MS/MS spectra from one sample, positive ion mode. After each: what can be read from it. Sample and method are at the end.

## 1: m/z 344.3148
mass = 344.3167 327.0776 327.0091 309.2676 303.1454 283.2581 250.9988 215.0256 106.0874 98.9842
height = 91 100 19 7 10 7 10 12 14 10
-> Composition C20H42NO3+; not identified further. It comes off at 130 s.

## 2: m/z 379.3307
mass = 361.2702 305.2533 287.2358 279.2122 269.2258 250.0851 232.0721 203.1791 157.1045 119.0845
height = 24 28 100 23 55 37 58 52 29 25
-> No formula scored well. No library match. It comes off at 132 s.

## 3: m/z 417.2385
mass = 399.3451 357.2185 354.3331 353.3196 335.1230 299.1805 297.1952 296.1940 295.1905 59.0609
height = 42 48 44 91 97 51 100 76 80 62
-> Mass differences fit C2H4O2 to 357.2185. Low-mass fragments fit 59.0609 C2H7N2+. No formula scored well. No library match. It comes off at 133 s.

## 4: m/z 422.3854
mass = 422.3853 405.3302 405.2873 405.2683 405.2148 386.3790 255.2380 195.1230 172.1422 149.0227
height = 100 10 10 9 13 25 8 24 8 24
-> No formula scored well. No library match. It comes off at 133 s.

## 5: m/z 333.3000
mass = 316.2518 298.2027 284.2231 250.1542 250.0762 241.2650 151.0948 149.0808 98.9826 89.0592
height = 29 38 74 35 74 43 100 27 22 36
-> Composition C19H41O4+; not identified further. Another ion of the same compound would help confirm this. It comes off at 135 s.

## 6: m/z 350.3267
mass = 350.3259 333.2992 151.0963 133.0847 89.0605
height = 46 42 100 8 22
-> [M+NH4]+ of C19H40O4; a weak lead is 2-[2-(2-tridecoxyethoxy)ethoxy]ethanol, CCCCCCCCCCCCCOCCOCCOCCO or something close to it. Likely class: Organooxygen compounds. It comes off at 135 s.
Peak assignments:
151.0963 C6H15O4+ loss of C13H29N
333.2992 C19H41O4+ loss of NH3
350.3259 C19H44NO4+ precursor
Ranked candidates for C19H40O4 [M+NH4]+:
2-[2-(2-tridecoxyethoxy)ethoxy]ethanol, CCCCCCCCCCCCCOCCOCCOCCO, p=0.51
something else, p=0.49

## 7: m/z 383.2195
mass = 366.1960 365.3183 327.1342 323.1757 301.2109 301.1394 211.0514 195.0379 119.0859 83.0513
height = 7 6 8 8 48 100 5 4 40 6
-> Ion formula probably C22H32NaO4+. This scan alone may not settle the call. It comes off at 135 s.
Peak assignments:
119.0859 C9H11+
301.1394 C16H22NaO4+ loss of C6H10
Ranked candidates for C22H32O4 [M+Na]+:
Iloprost, CC#CCC(C)C(O)C=CC1C(O)CC2CC(=CCCCC(=O)O)CC21, p=0.31
something else, p=0.69

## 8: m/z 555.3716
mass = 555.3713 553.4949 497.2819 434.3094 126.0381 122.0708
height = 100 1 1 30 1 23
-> Ion formula probably C32H51N4O2S+. Likely class: Diazines. It comes off at 136 s.
Peak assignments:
122.0708 C6H8N3+
126.0381 C6H8NS+
434.3094 C26H44NO2S+ loss of C6H7N3
555.3713 C32H51N4O2S+ precursor
Ranked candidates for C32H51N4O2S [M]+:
CCCCCC=CCC=CCCCCCCCCCC(=O)OCCc1sc[n+](Cc2cnc(C)nc2N)c1C (in silico), p=0.11
CCCCCC=CCC=CCCCCCCCCCC(=O)Nc1nc(C)ncc1C[n+]1csc(CCO)c1C (in silico), p=0.04
something else, p=0.85

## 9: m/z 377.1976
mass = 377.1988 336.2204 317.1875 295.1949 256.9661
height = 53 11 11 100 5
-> Ranked ion formulas (unconfirmed): C20H30N2O3P+, score 0.10. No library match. It comes off at 139 s.

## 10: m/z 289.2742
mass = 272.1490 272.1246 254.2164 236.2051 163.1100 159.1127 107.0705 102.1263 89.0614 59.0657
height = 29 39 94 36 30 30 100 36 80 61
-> Ion formula probably C17H37O3+. This scan alone may not settle the call. It comes off at 140 s.

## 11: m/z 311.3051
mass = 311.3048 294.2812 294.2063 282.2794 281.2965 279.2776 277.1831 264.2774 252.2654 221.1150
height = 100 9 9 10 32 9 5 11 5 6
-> Ion formula probably C19H39N2O+. It comes off at 140 s.
Peak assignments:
279.2776 C18H35N2+ loss of CH4O
281.2965 C18H37N2+ loss of CH2O
282.2794 C18H36NO+ loss of CH3N
294.2812 C19H36NO+ loss of NH3
311.3048 C19H39N2O+ precursor

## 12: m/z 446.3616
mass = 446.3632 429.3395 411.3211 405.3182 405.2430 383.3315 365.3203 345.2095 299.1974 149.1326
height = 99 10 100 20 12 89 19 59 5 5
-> Ion formula probably C28H48NO3+. This scan alone may not settle the call. It comes off at 141 s.

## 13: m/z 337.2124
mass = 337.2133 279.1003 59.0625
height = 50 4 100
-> Ion formula probably C18H29N2O4+. Another ion of the same compound would help confirm this. It comes off at 146 s.

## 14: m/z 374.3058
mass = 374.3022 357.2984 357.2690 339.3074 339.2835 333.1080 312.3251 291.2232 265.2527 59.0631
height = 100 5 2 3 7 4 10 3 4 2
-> No formula scored well. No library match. It comes off at 146 s.

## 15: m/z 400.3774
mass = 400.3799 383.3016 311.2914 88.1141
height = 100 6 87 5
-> Ion formula probably C24H50NO3+. This scan alone may not settle the call. It comes off at 146 s.

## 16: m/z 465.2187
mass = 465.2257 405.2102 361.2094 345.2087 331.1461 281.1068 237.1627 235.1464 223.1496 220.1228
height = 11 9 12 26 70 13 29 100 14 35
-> Ranked ion formulas (unconfirmed): C27H33N2O3S+, score 0.24. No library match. It comes off at 146 s.

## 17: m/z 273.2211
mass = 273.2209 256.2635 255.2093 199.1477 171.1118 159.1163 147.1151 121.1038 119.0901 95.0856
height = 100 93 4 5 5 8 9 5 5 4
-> Ion formula probably C19H29O+. It comes off at 148 s.

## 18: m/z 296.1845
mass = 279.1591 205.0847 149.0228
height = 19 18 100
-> Likely Dibutyl phthalate, CCCCOC(=O)c1ccccc1C(=O)OCCCC or a close isomer (C16H22O4, [M+NH4]+). It comes off at 148 s.
Peak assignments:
149.0228 C8H5O3+ loss of C8H21NO
279.1591 C16H23O4+ loss of NH3
Ranked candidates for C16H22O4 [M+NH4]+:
Dibutyl phthalate, CCCCOC(=O)c1ccccc1C(=O)OCCCC, p=0.45
Diisobutyl phthalate, CC(C)COC(=O)c1ccccc1C(=O)OCC(C)C, p=0.03
something else, p=0.52

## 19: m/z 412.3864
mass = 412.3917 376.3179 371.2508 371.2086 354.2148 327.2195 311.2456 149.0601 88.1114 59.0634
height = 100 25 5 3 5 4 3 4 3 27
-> Low-mass fragments fit 88.1114 C5H14N+. No formula scored well. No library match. It comes off at 149 s.

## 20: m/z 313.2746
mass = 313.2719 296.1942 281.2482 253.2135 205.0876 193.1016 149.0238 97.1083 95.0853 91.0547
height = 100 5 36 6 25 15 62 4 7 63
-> Ion formula probably C19H37O3+. Possibly formed in the source. It comes off at 153 s.
Peak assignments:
91.0547 C7H7+
95.0853 C7H11+
281.2482 C18H33O2+ loss of CH4O
313.2719 C19H37O3+ precursor

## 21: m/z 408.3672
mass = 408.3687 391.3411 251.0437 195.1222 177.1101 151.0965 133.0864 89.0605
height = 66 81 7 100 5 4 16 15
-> [M+NH4]+ of C22H46O5; a weak lead is 2-[2-[2-(2-tetradecoxyethoxy)ethoxy]ethoxy]ethanol, CCCCCCCCCCCCCCOCCOCCOCCOCCO or something close to it. Likely class: Organooxygen compounds. It comes off at 153 s.
Peak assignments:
151.0965 C6H15O4+
195.1222 C8H19O5+
391.3411 C22H47O5+ loss of NH3
408.3687 C22H50NO5+ precursor
Ranked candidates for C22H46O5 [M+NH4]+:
2-[2-[2-(2-tetradecoxyethoxy)ethoxy]ethoxy]ethanol, CCCCCCCCCCCCCCOCCOCCOCCOCCO, p=0.51
something else, p=0.49

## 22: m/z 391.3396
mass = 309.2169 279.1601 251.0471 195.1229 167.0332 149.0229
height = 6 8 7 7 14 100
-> Ion formula probably C22H47O5+. This spectrum alone may not be enough to confirm it. It comes off at 161 s.

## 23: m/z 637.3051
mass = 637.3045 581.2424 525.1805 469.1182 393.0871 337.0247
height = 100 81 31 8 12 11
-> Ion formula probably C33H51O8P2+. Another ion of the same compound would help confirm this. It comes off at 161 s.
Peak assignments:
393.0871 C15H23O8P2+
469.1182 C21H27O8P2+ loss of C12H24
525.1805 C25H35O8P2+ loss of C8H16
581.2424 C29H43O8P2+ loss of C4H8
637.3045 C33H51O8P2+ precursor

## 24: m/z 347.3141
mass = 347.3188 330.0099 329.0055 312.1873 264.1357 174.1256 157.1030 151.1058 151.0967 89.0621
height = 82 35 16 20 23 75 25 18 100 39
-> Composition C20H43O4+; not identified further. Another ion of the same compound would help confirm this. It comes off at 163 s.

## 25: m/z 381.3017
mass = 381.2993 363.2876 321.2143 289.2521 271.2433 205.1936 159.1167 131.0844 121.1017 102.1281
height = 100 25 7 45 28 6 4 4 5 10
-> Ion formula probably C23H41O4+. This scan alone may not settle the call. It comes off at 164 s.
Peak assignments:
121.1017 C9H13+
131.0844 C10H11+
159.1167 C12H15+
205.1936 C15H25+ loss of C8H16O4
271.2433 C20H31+ loss of C3H10O4
289.2521 C20H33O+ loss of C3H8O3
363.2876 C23H39O3+ loss of H2O
381.2993 C23H41O4+ precursor

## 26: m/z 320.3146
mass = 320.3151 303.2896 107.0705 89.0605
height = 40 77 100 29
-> [M+NH4]+ of C18H38O3; a weak lead is 2-(2-tetradecoxyethoxy)ethanol, CCCCCCCCCCCCCCOCCOCCO or something close to it. It comes off at 166 s.
Peak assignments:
107.0705 C4H11O3+
303.2896 C18H39O3+ loss of NH3
320.3151 C18H42NO3+ precursor
Ranked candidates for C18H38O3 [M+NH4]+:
2-(2-tetradecoxyethoxy)ethanol, CCCCCCCCCCCCCCOCCOCCO, p=0.62
something else, p=0.38

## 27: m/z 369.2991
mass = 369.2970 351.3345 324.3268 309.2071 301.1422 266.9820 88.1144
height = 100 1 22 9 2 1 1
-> Ion formula probably C22H41O4+. It comes off at 168 s.

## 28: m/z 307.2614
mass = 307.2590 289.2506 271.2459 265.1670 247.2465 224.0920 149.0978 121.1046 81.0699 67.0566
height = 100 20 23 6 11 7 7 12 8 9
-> Mass differences fit H2O to 289.2506. Low-mass fragments fit 81.0699 C6H9+. No formula scored well. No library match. It comes off at 168 s.

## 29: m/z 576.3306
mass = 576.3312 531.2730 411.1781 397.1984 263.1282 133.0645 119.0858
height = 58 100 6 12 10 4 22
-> Mass differences fit C2H7N to 531.2730. Low-mass fragments fit 119.0858 C9H11+. Ranked ion formulas (unconfirmed): C28H51NO9P+, score 0.20. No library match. It comes off at 169 s.

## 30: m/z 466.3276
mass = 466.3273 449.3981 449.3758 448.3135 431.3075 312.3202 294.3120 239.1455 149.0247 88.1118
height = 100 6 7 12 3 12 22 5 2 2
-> Composition C23H49NO6P+; not identified further. This scan alone may not settle the call. It comes off at 174 s.

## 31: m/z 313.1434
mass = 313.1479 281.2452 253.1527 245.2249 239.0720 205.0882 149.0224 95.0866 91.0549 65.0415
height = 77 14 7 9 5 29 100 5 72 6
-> Ranked ion formulas (unconfirmed): C19H21O4+, score 0.71. If right, neutral C19H20O4, [M+H]+. Under C19H21O4+: main product ions: 239.0720 C15H11O3+, 149.0224 C8H5O3+, 95.0866 C7H11+, 91.0549 C7H7+. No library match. It comes off at 176 s.

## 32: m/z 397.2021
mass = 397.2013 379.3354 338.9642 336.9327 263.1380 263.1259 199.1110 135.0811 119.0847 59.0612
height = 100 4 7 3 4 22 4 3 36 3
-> Composition C24H29O5+; not identified further. It comes off at 179 s.
Peak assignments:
119.0847 C9H11+
135.0811 C9H11O+
199.1110 C14H15O+ loss of C10H14O4
263.1259 C15H19O4+ loss of C9H10O
397.2013 C24H29O5+ precursor
Ranked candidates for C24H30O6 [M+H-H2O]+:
Dimethyldibenzylidene sorbitol, Cc1ccc(C2OC3COC(c4ccc(C)c(C)c4)OC3C(C(O)CO)O2)cc1C, p=0.21
Cc1ccc(C)c(C2OC3COC(c4cc(C)ccc4C)OC3C(C(O)CO)O2)c1, p=0.04
something else, p=0.75

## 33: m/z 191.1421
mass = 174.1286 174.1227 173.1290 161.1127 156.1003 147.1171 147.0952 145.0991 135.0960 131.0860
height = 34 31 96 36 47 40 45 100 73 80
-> Low-mass fragments fit 147.1171 C11H15+, 131.0860 C10H11+. No formula scored well. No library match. It comes off at 181 s.

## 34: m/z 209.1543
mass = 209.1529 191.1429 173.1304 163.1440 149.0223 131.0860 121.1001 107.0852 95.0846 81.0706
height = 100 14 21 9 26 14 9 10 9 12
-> Ion formula probably C13H21O2+. It comes off at 181 s.

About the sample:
Source: Homo sapiens
Genotype: PPP1R3B knockdown (shRNA 2640)
Time: 24 h
Method: positive mode QTOF lipidomics
Medium: delipidated serum DMEM
Material: cultured hepatoma cells
Treatment: oleic acid 200 uM
Strain: HuH-7 Lok
Study: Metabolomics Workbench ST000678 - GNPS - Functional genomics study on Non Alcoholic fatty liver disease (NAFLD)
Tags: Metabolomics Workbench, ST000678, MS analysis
